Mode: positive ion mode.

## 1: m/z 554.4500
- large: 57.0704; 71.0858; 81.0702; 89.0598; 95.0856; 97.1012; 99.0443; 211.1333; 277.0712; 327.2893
By mass alone: 97.1012 C7H13+, 89.0598 C4H9O2+, 81.0702 C6H9+, 71.0858 C5H11+, 57.0704 C4H9+. Observed at 320 s.

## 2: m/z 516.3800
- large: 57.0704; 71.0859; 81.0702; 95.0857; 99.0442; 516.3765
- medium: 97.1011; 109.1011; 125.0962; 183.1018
By mass alone: 97.1011 C7H13+, 95.0857 C7H11+, 81.0702 C6H9+, 71.0859 C5H11+, 57.0704 C4H9+. Tentative formulas, best first: C28H55NO5P+, score 0.12. Observed at 321 s.

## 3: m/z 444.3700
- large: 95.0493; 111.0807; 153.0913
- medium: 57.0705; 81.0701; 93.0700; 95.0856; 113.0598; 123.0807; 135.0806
Best ion formula, uncertain: C25H50NO5+. Observed at 320 s.
Fragment ions: 153.0913 C9H13O2+; 113.0598 C6H9O2+; 111.0807 C7H11O+; 95.0856 C7H11+; 95.0493 C6H7O+; 93.0700 C7H9+; 81.0701 C6H9+; 57.0705 C4H9+

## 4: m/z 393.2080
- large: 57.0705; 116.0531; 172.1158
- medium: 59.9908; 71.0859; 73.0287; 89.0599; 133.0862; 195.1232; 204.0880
Likely formula C18H36N2OS3 ([M+H]+, ion C18H37N2OS3+). A better scan would help confirm this. Observed at 318 s.
Fragment ions: 204.0880 C9H18NS2+; 172.1158 C9H18NS+; 116.0531 C5H10NS+; 71.0859 C5H11+; 59.9908 CH2NS+; 57.0705 C4H9+
Candidates for C18H36N2OS3 [M+H]+, with the chance of each: CCCCN(CCCC)C(=O)SSC(=S)N(CCCC)CCCC (in silico): 0.12; something else: 0.88

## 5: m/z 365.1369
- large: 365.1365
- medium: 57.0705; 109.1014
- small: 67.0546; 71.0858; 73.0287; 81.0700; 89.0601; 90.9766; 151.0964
Best ion formula, uncertain: C20H22NaO5+. Observed at 320 s.
Fragment ions: 365.1365 C20H22NaO5+ (precursor); 151.0964 C6H15O4+; 109.1014 C8H13+; 81.0700 C6H9+; 73.0287 C3H5O2+; 71.0858 C5H11+; 67.0546 C5H7+; 57.0705 C4H9+
Candidates for C20H22O5 [M+Na]+, with the chance of each: Di(propylene glycol) dibenzoate, CC(COCC(C)OC(=O)c1ccccc1)OC(=O)c1ccccc1: 0.07; 3-(3-benzoyloxypropoxy)propyl benzoate, O=C(OCCCOCCCOC(=O)c1ccccc1)c1ccccc1: 0.03; something else: 0.90

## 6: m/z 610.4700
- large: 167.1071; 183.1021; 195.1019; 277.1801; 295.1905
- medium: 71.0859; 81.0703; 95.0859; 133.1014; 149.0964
Best ion formula, uncertain: C35H64NO7+. Observed at 319 s.
Fragment ions: 295.1905 C17H27O4+; 277.1801 C17H25O3+; 195.1019 C11H15O3+; 183.1021 C10H15O3+; 167.1071 C10H15O2+; 95.0859 C7H11+; 81.0703 C6H9+; 71.0859 C5H11+
Candidates for C35H60O7 [M+NH4]+, with the chance of each: CCCCCCCCCCCCC(O)C1CCC(C(O)CCCCC(=O)CC2CCCC(CC3=CC(C)OC3=O)O2)O1: 0.20; CCCCCCCCC(O)C1CCC(C2CCC(C(O)CCCCC(=O)CCCCCCCC3=CC(C)OC3=O)O2)O1: 0.05; something else: 0.75

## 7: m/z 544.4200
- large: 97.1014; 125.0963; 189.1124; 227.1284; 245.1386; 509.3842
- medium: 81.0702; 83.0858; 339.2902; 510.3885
Best ion formula, uncertain: C30H58NO7+. Observed at 318 s.
Fragment ions: 509.3842 C30H53O6+; 339.2902 C21H39O3+; 245.1386 C12H21O5+; 227.1284 C12H19O4+; 189.1124 C9H17O4+; 97.1014 C7H13+; 83.0858 C6H11+; 81.0702 C6H9+

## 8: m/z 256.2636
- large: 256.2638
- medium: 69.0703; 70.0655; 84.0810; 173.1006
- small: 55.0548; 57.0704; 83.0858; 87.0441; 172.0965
Likely formula C16H33NO ([M+H]+, ion C16H34NO+). Observed at 321 s.
Fragment ions: 256.2638 C16H34NO+ (precursor); 84.0810 C5H10N+; 83.0858 C6H11+; 70.0655 C4H8N+; 69.0703 C5H9+; 57.0704 C4H9+; 55.0548 C4H7+

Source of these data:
Species: Homo sapiens
MS platform: Q Exactive
Study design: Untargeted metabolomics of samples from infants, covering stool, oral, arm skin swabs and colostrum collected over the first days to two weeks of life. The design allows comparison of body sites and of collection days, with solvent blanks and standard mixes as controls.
Sample metadata: material: arm skin swab; extract: ethanol-water (9:1); method: C18 reverse phase, positive ESI, Q Exactive; time: day 7
